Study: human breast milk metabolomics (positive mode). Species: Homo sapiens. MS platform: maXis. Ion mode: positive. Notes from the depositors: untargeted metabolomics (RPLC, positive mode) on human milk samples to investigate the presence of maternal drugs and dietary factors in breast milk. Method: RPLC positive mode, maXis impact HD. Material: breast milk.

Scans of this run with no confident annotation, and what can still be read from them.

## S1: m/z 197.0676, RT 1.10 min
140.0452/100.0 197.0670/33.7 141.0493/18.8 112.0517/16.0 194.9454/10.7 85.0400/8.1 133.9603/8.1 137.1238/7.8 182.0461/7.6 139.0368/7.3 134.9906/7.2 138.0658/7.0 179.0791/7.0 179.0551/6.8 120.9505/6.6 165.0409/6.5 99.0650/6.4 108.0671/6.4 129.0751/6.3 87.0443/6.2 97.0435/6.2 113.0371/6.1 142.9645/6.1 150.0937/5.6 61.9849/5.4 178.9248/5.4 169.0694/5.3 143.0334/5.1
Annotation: Tentatively 1,7-dimethyluric acid, Cn1c(=O)[nH]c2[nH]c(=O)n(C)c2c1=O (C7H8N4O3, [M+H]+). Estimated probability 0.58.
Annotated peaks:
- 85.0400: C3H5N2O+
- 87.0443: C4H7O2+
- 112.0517: C4H6N3O+ (C3H3NO2 lost)
- 138.0658: C6H8N3O+ (CHNO2 lost)
- 140.0452: C5H6N3O2+ (C2H3NO lost)
- 165.0409: C6H5N4O2+ (CH4O lost)
- 179.0551: C7H7N4O2+ (H2O lost)
- 197.0670: C7H9N4O3+ precursor
Possible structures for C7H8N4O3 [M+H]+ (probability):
- 58% 1,7-dimethyluric acid, Cn1c(=O)[nH]c2[nH]c(=O)n(C)c2c1=O
- 19% 1,9-dimethyluric acid, Cn1c(=O)[nH]c2c([nH]c(=O)n2C)c1=O
- 23% none of these

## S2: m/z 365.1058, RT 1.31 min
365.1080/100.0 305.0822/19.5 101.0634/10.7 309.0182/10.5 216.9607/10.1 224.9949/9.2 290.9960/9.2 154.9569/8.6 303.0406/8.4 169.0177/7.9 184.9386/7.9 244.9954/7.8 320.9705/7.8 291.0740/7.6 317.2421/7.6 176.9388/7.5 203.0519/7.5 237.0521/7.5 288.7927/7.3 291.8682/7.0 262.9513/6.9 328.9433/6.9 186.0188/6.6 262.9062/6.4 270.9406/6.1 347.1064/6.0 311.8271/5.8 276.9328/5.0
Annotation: Tentative composition C12H22NaO11+. A better scan would help confirm this.

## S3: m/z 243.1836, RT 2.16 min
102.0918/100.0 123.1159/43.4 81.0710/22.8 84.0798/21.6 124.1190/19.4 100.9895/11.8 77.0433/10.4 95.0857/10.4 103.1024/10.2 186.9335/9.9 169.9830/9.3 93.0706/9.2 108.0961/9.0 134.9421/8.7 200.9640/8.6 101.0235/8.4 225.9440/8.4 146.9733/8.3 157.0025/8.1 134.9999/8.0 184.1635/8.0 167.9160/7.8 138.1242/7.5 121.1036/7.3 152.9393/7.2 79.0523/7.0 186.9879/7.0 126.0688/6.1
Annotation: By mass alone: 93.0706 C7H9+, 84.0798 C5H10N+, 81.0710 C6H9+. Possible markers: 84.0798 (lysine or pipecolate immonium).

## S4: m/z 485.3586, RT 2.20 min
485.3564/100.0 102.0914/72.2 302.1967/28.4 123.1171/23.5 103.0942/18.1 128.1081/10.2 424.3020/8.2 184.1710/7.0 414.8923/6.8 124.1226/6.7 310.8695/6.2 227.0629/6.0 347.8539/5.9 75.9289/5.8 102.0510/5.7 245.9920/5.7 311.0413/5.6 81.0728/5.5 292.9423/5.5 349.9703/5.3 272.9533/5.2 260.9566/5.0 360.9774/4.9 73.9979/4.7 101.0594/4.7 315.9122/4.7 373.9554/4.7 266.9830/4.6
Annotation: Tentative composition C26H49N2O6+. Estimated probability 0.56.
Annotated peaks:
- 101.0594: C5H9O2+
- 102.0914: C5H12NO+
- 123.1171: C9H15+
- 128.1081: C7H14NO+
- 184.1710: C11H22NO+
- 302.1967: C15H28NO5+
- 485.3564: C26H49N2O6+ precursor
Possible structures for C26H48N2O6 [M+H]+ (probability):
- 20% CC1(C)CC(OC(=O)CCC(=O)OC2CC(C)(C)N(CCO)C(C)(C)C2)CC(C)(C)N1CCO
- 9% CCON1C(C)(C)CC(OC(=O)CCC(=O)OC2CC(C)(C)N(OCC)C(C)(C)C2)CC1(C)C
- 8% CC(O)N1C(C)(C)CC(OC(=O)CCC(=O)OC2CC(C)(C)N(C(C)O)C(C)(C)C2)CC1(C)C
- 63% none of these

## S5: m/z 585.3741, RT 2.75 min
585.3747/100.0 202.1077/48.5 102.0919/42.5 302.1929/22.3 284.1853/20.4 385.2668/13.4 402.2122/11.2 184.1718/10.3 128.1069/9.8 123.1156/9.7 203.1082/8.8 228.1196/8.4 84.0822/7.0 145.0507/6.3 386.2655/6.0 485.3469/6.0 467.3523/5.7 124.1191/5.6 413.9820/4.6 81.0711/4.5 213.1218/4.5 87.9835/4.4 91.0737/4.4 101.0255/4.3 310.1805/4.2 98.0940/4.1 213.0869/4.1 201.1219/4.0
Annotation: Tentative composition C30H53N2O9+. Estimated probability 0.74.
Annotated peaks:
- 81.0711: C6H9+
- 84.0822: C5H10N+
- 102.0919: C5H12NO+
- 123.1156: C9H15+
- 128.1069: C7H14NO+
- 145.0507: C6H9O4+
- 184.1718: C11H22NO+
- 201.1219: C9H17N2O3+
- 202.1077: C9H16NO4+
- 213.0869: C9H13N2O4+
- 213.1218: C10H17N2O3+
- 284.1853: C15H26NO4+
- 302.1929: C22H24N+
- 310.1805: C20H24NO2+
- 385.2668: C20H37N2O5+
- 402.2122: C19H32NO8+
- 467.3523: C26H47N2O5+
- 585.3747: C30H53N2O9+ precursor

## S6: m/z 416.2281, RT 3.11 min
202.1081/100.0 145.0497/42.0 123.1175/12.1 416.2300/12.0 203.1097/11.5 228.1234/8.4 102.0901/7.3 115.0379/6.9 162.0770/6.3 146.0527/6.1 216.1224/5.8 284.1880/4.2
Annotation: Likely formula C20H33NO8 ([M+H]+, ion C20H34NO8+). Estimated probability 0.81.
Annotated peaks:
- 102.0901: C5H12NO+
- 115.0379: C5H7O3+
- 123.1175: C9H15+
- 145.0497: C6H9O4+
- 162.0770: C6H12NO4+
- 202.1081: C9H16NO4+
- 216.1224: C10H18NO4+
- 228.1234: C11H18NO4+
- 284.1880: C15H26NO4+
- 416.2300: C20H34NO8+ precursor
Possible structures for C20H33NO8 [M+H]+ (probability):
- 18% COC(=O)CCC(=O)OC1CC(C)(C)N(CCOC(=O)CCC(=O)O)C(C)(C)C1 (in silico)
- 82% none of these

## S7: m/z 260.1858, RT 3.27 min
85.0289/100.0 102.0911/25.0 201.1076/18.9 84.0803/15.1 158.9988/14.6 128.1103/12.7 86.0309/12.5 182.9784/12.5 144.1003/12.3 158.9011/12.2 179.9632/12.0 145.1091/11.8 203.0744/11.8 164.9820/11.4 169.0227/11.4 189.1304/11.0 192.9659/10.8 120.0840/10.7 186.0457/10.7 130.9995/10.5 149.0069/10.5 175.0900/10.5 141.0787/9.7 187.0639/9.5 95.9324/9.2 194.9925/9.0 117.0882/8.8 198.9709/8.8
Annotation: Tentative composition C13H26NO4+. Much of the strong signal is not assigned to this ion.

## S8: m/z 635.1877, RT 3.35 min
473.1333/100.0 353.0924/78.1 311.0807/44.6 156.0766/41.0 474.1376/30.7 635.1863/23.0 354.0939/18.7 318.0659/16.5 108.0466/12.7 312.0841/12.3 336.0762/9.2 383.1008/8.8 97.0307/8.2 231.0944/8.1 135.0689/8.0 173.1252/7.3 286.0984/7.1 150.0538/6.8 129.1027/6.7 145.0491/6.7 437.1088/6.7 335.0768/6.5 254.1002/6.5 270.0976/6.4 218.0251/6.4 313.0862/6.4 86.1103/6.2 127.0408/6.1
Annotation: Likely COc1cc(NS(=O)(=O)c2ccc(NC3OC(CO)C(OC4OC(CO)C(O)C(O)C4O)C(O)C3O)cc2)nc(OC)n1 or a close isomer (C24H34N4O14S, [M+H]+). Estimated probability 0.72.
Annotated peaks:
- 127.0408: C6H7O3+
- 129.1027: C6H13N2O+
- 145.0491: C6H9O4+
- 156.0766: C6H10N3O2+
- 635.1863: C24H35N4O14S+ precursor
Possible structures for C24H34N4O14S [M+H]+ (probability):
- 72% COc1cc(NS(=O)(=O)c2ccc(NC3OC(CO)C(OC4OC(CO)C(O)C(O)C4O)C(O)C3O)cc2)nc(OC)n1
- 28% none of these

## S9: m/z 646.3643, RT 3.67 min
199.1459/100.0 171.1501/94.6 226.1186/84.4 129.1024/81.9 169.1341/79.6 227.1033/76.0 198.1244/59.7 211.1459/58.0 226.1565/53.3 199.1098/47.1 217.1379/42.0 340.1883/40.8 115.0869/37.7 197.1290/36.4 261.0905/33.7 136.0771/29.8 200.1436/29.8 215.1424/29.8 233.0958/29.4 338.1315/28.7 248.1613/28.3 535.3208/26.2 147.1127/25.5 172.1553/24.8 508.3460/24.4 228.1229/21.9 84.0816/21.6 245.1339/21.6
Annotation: By mass alone: 115.0869 C5H11N2O+, 84.0816 C5H10N+. Possible markers: 84.0816 (lysine or pipecolate immonium).

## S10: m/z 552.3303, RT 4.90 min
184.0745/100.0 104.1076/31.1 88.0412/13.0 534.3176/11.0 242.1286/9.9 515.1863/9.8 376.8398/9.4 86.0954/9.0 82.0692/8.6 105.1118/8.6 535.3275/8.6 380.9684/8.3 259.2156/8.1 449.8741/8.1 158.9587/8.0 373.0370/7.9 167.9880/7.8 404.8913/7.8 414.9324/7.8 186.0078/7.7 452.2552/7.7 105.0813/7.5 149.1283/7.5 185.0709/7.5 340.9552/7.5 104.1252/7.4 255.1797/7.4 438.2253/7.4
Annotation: Tentative composition C26H51NO9P+. Estimated probability 0.52.
Annotated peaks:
- 86.0954: C5H12N+
- 88.0412: C3H6NO2+
- 104.1076: C5H14NO+
- 438.2253: C19H37NO8P+
- 452.2552: C24H39NO5P+
- 534.3176: C26H49NO8P+ (H2O lost)

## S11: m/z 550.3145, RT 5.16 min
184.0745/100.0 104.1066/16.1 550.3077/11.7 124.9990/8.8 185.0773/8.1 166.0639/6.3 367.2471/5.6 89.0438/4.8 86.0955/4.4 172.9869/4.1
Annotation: Tentative composition C26H49NO9P+. A better scan would help confirm this. Estimated probability 0.83.
Annotated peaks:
- 86.0955: C5H12N+
- 104.1066: C5H14NO+
- 124.9990: C2H6O4P+
- 367.2471: C21H35O5+

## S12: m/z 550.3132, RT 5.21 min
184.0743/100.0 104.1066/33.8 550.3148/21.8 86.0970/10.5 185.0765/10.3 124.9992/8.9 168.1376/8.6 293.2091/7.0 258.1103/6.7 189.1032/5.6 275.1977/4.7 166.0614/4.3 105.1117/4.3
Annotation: Tentative composition C26H49NO9P+. A better scan would help confirm this. Estimated probability 0.82.
Annotated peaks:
- 86.0970: C5H12N+
- 104.1066: C5H14NO+
- 124.9992: C2H6O4P+
- 168.1376: C10H18NO+
- 258.1103: C8H21NO6P+
- 293.2091: C18H29O3+
- 550.3148: C26H49NO9P+ precursor

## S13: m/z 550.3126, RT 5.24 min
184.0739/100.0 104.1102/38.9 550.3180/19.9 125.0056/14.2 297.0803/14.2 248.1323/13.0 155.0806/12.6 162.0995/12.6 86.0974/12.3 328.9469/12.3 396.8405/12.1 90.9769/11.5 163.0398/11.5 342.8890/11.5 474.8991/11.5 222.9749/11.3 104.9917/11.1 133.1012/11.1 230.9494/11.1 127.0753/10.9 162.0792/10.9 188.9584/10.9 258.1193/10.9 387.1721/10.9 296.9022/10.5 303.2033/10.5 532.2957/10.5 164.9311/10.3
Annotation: Tentative composition C26H49NO9P+. A better scan would help confirm this.

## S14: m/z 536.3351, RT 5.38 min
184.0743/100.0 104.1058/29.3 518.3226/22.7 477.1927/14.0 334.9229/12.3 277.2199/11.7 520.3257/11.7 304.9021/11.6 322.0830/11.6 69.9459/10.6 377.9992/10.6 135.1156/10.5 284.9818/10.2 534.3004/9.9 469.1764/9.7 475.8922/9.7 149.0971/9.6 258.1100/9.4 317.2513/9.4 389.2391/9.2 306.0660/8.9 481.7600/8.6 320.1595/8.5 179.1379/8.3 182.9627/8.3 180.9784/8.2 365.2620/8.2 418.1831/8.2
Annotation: Tentative composition C26H51NO8P+. Estimated probability 0.59.
Annotated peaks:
- 104.1058: C5H14NO+
- 135.1156: C10H15+
- 149.0971: C10H13O+
- 258.1100: C8H21NO6P+
- 518.3226: C26H49NO7P+ (H2O lost)

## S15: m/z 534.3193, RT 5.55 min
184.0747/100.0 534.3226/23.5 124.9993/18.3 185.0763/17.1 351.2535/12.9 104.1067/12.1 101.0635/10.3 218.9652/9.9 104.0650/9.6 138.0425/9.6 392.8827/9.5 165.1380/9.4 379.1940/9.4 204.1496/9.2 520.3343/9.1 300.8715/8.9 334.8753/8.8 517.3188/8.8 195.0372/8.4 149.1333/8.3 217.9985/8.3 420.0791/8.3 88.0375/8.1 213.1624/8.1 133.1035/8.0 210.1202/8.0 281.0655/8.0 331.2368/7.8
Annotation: Probably PC 18:2, C26H48NO8P, as [M+H]+. Estimated probability 0.74.
Annotated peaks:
- 104.1067: C5H14NO+
- 124.9993: C2H6O4P+
- 149.1333: C11H17+
- 213.1624: C16H21+
- 351.2535: C21H35O4+
- 534.3226: C26H49NO8P+ precursor
